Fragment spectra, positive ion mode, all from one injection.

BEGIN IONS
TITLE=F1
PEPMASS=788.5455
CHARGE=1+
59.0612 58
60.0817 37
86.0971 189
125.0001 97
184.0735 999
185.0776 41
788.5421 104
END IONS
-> Likely the lipid PS 36:2 (C42H78NO10P, [M+H]+). RT = 159 s.
Peaks: 788.5421 precursor; 125.0001 C2H6O4P+; 86.0971 C5H12N+

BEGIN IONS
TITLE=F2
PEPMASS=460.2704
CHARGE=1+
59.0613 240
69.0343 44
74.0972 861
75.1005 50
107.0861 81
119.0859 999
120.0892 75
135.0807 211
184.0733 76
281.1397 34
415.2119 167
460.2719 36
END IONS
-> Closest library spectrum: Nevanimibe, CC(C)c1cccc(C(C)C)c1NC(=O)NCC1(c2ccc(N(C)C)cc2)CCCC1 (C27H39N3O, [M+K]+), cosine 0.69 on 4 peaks; too weak to name it. Candidate ion formulas, none certain: C27H34N5O2+ (score 0.11, explains 89%). Fragments with one fitting formula: 119.0859 C9H11+, 107.0861 C8H11+, 74.0972 C4H12N+, 59.0613 C2H7N2+. RT = 163 s

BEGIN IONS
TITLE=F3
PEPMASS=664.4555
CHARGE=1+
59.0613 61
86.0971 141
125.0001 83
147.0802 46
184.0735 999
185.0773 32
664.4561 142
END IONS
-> Likely the lipid PC 26:1;O (C34H66NO9P, [M+H]+). RT = 158 s.
Peaks: 664.4561 precursor; 147.0802 C10H11O+; 125.0001 C2H6O4P+; 86.0971 C5H12N+

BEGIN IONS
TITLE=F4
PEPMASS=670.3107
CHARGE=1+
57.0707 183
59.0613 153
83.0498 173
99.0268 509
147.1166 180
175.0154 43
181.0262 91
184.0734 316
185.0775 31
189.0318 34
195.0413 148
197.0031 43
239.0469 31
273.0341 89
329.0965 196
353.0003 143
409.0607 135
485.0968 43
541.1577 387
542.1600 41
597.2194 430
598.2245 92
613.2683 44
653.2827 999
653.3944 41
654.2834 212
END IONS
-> Fragments with one fitting formula: 59.0613 C2H7N2+, 57.0707 C4H9+. RT = 152 s

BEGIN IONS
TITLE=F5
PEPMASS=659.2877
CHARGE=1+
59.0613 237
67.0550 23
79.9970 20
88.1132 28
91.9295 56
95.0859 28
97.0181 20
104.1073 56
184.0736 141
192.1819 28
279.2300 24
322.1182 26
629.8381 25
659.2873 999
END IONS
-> Fragments with one fitting formula: 104.1073 C5H14NO+, 95.0859 C7H11+, 88.1132 C5H14N+, 67.0550 C5H7+, 59.0613 C2H7N2+. RT = 158 s

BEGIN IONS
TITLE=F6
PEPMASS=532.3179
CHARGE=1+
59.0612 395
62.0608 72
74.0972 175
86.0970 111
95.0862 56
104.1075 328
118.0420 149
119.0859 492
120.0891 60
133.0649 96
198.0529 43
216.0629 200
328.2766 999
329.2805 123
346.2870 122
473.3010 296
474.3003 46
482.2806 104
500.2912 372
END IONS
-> Fragments with one fitting formula: 119.0859 C9H11+, 104.1075 C5H14NO+, 95.0862 C7H11+, 86.0970 C5H12N+, 74.0972 C4H12N+, 62.0608 C2H8NO+, 59.0612 C2H7N2+. RT = 153 s

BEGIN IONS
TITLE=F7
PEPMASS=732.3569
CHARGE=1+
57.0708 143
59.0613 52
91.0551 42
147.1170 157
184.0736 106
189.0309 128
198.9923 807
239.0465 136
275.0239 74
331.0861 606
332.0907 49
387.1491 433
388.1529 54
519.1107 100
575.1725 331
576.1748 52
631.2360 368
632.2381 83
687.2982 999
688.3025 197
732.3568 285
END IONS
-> Fragments with one fitting formula: 147.1170 C11H15+, 59.0613 C2H7N2+, 57.0708 C4H9+. RT = 164 s

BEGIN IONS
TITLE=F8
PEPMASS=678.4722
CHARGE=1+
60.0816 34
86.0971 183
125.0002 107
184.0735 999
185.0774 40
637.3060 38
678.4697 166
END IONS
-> Likely formula C35H68NO9P ([M+H]+, ion C35H69NO9P+). RT = 156 s.
Peaks: 678.4697 precursor; 125.0002 C2H6O4P+; 86.0971 C5H12N+

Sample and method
Sample origin: Homo sapiens
Sample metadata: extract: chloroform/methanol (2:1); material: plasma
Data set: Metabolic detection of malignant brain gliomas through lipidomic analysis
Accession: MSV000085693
